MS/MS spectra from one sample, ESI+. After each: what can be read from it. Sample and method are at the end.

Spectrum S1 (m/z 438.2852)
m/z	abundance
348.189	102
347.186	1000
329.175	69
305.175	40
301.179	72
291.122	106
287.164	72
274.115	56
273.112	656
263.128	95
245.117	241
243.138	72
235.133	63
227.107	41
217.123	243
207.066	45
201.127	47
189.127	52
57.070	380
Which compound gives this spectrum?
Ion C24H40NO6+, likely [M+NH4]+ of C24H36O6; structure open. Much of the strong signal is not assigned to this ion. Retention 294 s.

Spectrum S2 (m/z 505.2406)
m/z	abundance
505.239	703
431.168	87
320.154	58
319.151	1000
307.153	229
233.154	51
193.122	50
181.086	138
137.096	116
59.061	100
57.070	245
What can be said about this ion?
Fragments with one fitting formula: 59.061 C2H7N2+, 57.070 C4H9+. Ranked ion formulas (unconfirmed): C23H41N2O6S2+ (score 0.11, explains 100%); C22H37N2O11+ (score 0.10, explains 93%). Retention 294 s.

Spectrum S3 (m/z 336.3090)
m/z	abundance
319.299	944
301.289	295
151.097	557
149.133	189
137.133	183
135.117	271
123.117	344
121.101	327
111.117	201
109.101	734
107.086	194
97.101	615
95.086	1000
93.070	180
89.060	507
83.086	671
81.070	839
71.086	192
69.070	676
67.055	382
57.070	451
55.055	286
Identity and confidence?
Ion C18H42NO4+, likely [M+NH4]+ of C18H38O4; structure open. Confidence 0.77. Retention 294 s.
Assigned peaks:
55.055: C4H7+
57.070: C4H9+
67.055: C5H7+
69.070: C5H9+
71.086: C5H11+
81.070: C6H9+
83.086: C6H11+
93.070: C7H9+
95.086: C7H11+
97.101: C7H13+
107.086: C8H11+
109.101: C8H13+
111.117: C8H15+
121.101: C9H13+
123.117: C9H15+
135.117: C10H15+
137.133: C10H17+
149.133: C11H17+
151.097: C6H15O4+

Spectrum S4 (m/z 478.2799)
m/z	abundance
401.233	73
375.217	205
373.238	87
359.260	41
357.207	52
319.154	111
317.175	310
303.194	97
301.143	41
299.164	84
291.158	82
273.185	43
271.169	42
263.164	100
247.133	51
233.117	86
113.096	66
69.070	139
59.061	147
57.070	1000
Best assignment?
Ion C26H40NO7+, likely [M+NH4]+ of C26H36O7; structure open. Confidence 0.83. Retention 295 s.
Assigned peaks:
57.070: C4H9+
69.070: C5H9+
113.096: C7H13O+
233.117: C14H17O3+
247.133: C15H19O3+
263.164: C16H23O3+
271.169: C18H23O2+
273.185: C18H25O2+
291.158: C17H23O4+
299.164: C19H23O3+
301.143: C18H21O4+
303.194: C19H27O3+
317.175: C19H25O4+
319.154: C18H23O5+
357.207: C22H29O4+
359.260: C23H35O3+
373.238: C23H33O4+
375.217: C22H31O5+
401.233: C24H33O5+ loss of C2H7NO2

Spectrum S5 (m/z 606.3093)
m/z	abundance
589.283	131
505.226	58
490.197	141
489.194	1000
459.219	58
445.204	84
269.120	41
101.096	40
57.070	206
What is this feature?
Mass differences fit NH3 to 589.283. Fragments with one fitting formula: 57.070 C4H9+. Retention 297 s.

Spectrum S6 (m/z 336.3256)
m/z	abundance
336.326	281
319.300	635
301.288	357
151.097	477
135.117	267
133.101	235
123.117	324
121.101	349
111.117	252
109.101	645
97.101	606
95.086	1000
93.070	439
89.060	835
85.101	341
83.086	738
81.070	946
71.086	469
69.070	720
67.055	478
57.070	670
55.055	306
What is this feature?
Ion formula probably C22H42NO+. Confidence 0.87. Retention 297 s.
Assigned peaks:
55.055: C4H7+
57.070: C4H9+
67.055: C5H7+
69.070: C5H9+
71.086: C5H11+
81.070: C6H9+
83.086: C6H11+
85.101: C6H13+
93.070: C7H9+
95.086: C7H11+
97.101: C7H13+
109.101: C8H13+
111.117: C8H15+
121.101: C9H13+
123.117: C9H15+
133.101: C10H13+
135.117: C10H15+
301.288: C22H37+ loss of H2O + NH3
319.300: C22H39O+ loss of NH3
336.326: C22H42NO+ precursor

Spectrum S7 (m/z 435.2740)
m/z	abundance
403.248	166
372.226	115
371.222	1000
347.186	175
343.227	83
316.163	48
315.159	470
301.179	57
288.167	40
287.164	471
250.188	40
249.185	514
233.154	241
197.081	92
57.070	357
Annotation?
Ion C25H39O6+, likely [M+H]+ of C25H38O6; structure open. Confidence 0.89. Retention 299 s.
Assigned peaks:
57.070: C4H9+
197.081: C10H13O4+
233.154: C15H21O2+
249.185: C16H25O2+
287.164: C18H23O3+
301.179: C19H25O3+
343.227: C22H31O3+ loss of C3H8O3
347.186: C20H27O5+ loss of C5H12O
371.222: C23H31O4+ loss of C2H8O2
403.248: C24H35O5+ loss of CH4O

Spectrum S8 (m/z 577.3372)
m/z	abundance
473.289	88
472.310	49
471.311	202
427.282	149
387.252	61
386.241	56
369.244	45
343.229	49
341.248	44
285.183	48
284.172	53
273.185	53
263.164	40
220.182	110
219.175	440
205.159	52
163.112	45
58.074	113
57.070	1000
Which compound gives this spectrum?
Ion formula probably C32H49O9+. Confidence 0.55. Retention 300 s.
Assigned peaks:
57.070: C4H9+
163.112: C11H15O+
205.159: C14H21O+
219.175: C15H23O+
220.182: C15H24O+•
263.164: C16H23O3+
273.185: C18H25O2+
341.248: C23H33O2+
343.229: C22H31O3+
369.244: C24H33O3+
387.252: C24H35O4+
427.282: C27H39O4+
471.311: C29H43O5+
473.289: C28H41O6+

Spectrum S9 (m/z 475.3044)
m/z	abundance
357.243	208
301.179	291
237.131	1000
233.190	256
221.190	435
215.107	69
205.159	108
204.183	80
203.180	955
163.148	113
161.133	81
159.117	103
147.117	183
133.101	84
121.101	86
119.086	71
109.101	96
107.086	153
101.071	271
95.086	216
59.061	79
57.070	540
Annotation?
Ion C28H43O6+, likely [M+H]+ of C28H42O6; structure open. This scan alone may not settle the call. Confidence 0.72. Retention 301 s.
Assigned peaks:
57.070: C4H9+
95.086: C7H11+
107.086: C8H11+
109.101: C8H13+
119.086: C9H11+
121.101: C9H13+
133.101: C10H13+
147.117: C11H15+
159.117: C12H15+
161.133: C12H17+
163.148: C12H19+
203.180: C15H23+
205.159: C14H21O+
215.107: C14H15O2+
221.190: C15H25O+
233.190: C16H25O+
301.179: C19H25O3+
357.243: C23H33O3+

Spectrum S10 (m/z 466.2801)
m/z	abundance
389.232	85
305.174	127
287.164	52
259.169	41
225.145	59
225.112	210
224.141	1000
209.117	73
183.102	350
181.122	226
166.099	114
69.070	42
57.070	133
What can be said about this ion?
Ion C25H40NO7+, likely [M+NH4]+ of C25H36O7; structure open. Confidence 0.78. Retention 302 s.
Assigned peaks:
57.070: C4H9+
69.070: C5H9+
166.099: C10H14O2+•
181.122: C11H17O2+
183.102: C10H15O3+
209.117: C12H17O3+
224.141: C13H20O3+•
225.112: C12H17O4+
259.169: C17H23O2+
287.164: C18H23O3+
305.174: C18H25O4+
389.232: C23H33O5+ loss of C2H7NO2

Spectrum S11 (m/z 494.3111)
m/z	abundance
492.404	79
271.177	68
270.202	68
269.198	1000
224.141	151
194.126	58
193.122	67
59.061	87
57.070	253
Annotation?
Fragments with one fitting formula: 59.061 C2H7N2+, 57.070 C4H9+. Retention 302 s.

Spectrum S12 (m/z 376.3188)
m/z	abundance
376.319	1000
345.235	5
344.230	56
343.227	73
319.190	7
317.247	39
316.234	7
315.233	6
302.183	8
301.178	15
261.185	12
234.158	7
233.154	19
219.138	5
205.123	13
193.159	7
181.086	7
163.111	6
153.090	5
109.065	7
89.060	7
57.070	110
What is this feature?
Ion formula probably C24H42NO2+. This scan alone may not settle the call. Confidence 0.67. Retention 302 s.
Assigned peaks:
57.070: C4H9+
109.065: C7H9O+
153.090: C9H13O2+
163.111: C11H15O+
193.159: C13H21O+
205.123: C13H17O2+
219.138: C14H19O2+
233.154: C15H21O2+
261.185: C17H25O2+
317.247: C21H33O2+ loss of C3H9N
376.319: C24H42NO2+ precursor

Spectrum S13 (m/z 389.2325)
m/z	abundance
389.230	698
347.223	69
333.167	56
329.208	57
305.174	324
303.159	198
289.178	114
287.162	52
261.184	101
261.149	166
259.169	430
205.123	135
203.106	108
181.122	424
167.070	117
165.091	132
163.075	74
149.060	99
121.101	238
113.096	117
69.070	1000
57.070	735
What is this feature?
Ion C23H33O5+, likely [M+H]+ of C23H32O5; structure open. Confidence 0.87. Retention 302 s.
Assigned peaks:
57.070: C4H9+
69.070: C5H9+
113.096: C7H13O+
121.101: C9H13+
149.060: C9H9O2+
163.075: C10H11O2+
165.091: C10H13O2+
167.070: C9H11O3+
181.122: C11H17O2+
203.106: C13H15O2+
205.123: C13H17O2+
259.169: C17H23O2+
261.149: C16H21O3+
261.184: C17H25O2+
289.178: C18H25O3+
303.159: C18H23O4+ loss of C5H10O
305.174: C18H25O4+ loss of C5H8O
347.223: C21H31O4+ loss of C2H2O
389.230: C23H33O5+ precursor

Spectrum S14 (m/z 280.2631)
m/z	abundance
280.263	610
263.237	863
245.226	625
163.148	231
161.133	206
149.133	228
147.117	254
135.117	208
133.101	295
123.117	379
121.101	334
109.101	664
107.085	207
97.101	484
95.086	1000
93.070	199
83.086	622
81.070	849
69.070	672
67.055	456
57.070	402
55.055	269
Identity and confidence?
Tentatively the lipid FA 18:2 amide (C18H33NO, [M+H]+). Confidence 0.66. Retention 303 s.
Assigned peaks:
55.055: C4H7+
57.070: C4H9+
67.055: C5H7+
69.070: C5H9+
81.070: C6H9+
83.086: C6H11+
93.070: C7H9+
95.086: C7H11+
97.101: C7H13+
107.085: C8H11+
109.101: C8H13+
121.101: C9H13+
123.117: C9H15+
133.101: C10H13+
135.117: C10H15+
147.117: C11H15+
149.133: C11H17+
163.148: C12H19+
245.226: C18H29+ loss of H2O + NH3
263.237: C18H31O+ loss of NH3
280.263: C18H34NO+ precursor

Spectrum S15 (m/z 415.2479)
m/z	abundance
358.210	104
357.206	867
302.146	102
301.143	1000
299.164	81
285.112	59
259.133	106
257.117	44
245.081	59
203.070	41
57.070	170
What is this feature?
Ion formula probably C25H35O5+. Confidence 0.52. Retention 303 s.
Assigned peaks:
57.070: C4H9+
203.070: C12H11O3+
245.081: C14H13O4+
257.117: C16H17O3+
259.133: C16H19O3+
285.112: C17H17O4+
299.164: C19H23O3+
301.143: C18H21O4+
357.206: C22H29O4+ loss of C3H6O

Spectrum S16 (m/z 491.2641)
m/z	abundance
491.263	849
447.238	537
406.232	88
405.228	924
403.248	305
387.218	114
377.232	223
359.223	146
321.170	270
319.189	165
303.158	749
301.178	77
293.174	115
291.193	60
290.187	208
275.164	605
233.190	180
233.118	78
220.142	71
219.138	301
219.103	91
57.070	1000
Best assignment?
Mass differences fit C5H8O4 to 359.223. Ranked ion formulas (unconfirmed): C27H39O8+ (score 0.61, explains 92%). Under C27H39O8+: assigned ions: 447.238 C25H35O7+, 405.228 C23H33O6+, 403.248 C24H35O5+, 387.218 C23H31O5+, 377.232 C22H33O5+, 359.223 C22H31O4+, 321.170 C18H25O5+, 319.189 C19H27O4+, 303.158 C18H23O4+, 301.178 C19H25O3+, 293.174 C17H25O4+, 275.164 C17H23O3+, 233.190 C16H25O+, 233.118 C14H17O3+, 219.138 C14H19O2+, 57.070 C4H9+. Retention 304 s.

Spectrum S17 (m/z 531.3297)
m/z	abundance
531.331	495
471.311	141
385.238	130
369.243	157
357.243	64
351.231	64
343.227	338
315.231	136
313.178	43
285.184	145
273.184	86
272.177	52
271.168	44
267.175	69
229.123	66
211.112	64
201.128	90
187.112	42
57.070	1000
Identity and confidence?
Fragments with one fitting formula: 57.070 C4H9+. Ranked ion formulas (unconfirmed): C31H47O7+ (score 0.36, explains 97%); C29H48NaO7+ (score 0.16, explains 94%). Retention 305 s.

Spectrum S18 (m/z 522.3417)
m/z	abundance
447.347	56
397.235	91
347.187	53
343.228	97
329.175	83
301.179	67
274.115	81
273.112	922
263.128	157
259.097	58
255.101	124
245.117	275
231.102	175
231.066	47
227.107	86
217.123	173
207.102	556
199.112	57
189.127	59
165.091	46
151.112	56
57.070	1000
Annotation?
Ion C29H48NO7+, likely [M+NH4]+ of C29H44O7; structure open. Confidence 0.77. Retention 305 s.
Assigned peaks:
57.070: C4H9+
151.112: C10H15O+
165.091: C10H13O2+
189.127: C13H17O+
199.112: C14H15O+
207.102: C12H15O3+
217.123: C14H17O2+
227.107: C15H15O2+
231.066: C13H11O4+
231.102: C14H15O3+
245.117: C15H17O3+
255.101: C16H15O3+
259.097: C15H15O4+
263.128: C15H19O4+
273.112: C16H17O4+
301.179: C19H25O3+
343.228: C22H31O3+
347.187: C20H27O5+
447.347: C28H47O4+ loss of CHNO3

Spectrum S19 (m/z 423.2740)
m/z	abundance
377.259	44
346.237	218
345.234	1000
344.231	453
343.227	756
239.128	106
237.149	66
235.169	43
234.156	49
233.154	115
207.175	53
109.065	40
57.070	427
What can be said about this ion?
Ion formula C24H39O6+; adduct and structure open. This scan alone may not settle the call. Retention 306 s.

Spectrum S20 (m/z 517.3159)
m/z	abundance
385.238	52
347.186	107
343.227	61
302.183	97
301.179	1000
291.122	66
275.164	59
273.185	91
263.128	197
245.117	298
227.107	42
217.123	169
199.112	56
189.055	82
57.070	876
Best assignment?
Ion formula probably C30H45O7+. Another ion of the same compound would help confirm this. Confidence 0.89. Retention 306 s.
Assigned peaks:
57.070: C4H9+
189.055: C11H9O3+
199.112: C14H15O+
217.123: C14H17O2+
227.107: C15H15O2+
245.117: C15H17O3+
263.128: C15H19O4+
273.185: C18H25O2+
275.164: C17H23O3+
291.122: C16H19O5+
301.179: C19H25O3+
343.227: C22H31O3+
347.186: C20H27O5+
385.238: C24H33O4+

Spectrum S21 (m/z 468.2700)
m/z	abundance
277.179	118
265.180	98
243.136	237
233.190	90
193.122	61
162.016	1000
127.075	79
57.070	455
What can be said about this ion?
Fragments with one fitting formula: 57.070 C4H9+. Ranked ion formulas (unconfirmed): C23H38N3O7+ (score 0.16, explains 94%). Retention 308 s.

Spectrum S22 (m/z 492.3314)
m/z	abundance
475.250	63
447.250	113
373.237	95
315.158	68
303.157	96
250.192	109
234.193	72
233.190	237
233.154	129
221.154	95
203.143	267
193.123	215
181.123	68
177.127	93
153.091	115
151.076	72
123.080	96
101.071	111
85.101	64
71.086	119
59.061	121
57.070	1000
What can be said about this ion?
Ion formula probably C28H46NO6+. Confidence 0.59. Retention 308 s.
Assigned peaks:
57.070: C4H9+
71.086: C5H11+
85.101: C6H13+
123.080: C8H11O+
151.076: C9H11O2+
153.091: C9H13O2+
177.127: C12H17O+
181.123: C11H17O2+
193.123: C12H17O2+
203.143: C14H19O+
221.154: C14H21O2+
233.154: C15H21O2+
233.190: C16H25O+
250.192: C16H26O2+•
373.237: C23H33O4+

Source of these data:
Source given for the study: environmental samples
Instrument: Q Exactive
Preparation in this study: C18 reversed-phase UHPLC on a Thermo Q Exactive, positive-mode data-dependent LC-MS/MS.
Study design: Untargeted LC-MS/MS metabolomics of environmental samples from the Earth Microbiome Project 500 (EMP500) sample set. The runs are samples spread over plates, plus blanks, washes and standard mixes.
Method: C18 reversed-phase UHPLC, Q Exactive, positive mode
Project: EMP 500 Metabolomics
MassIVE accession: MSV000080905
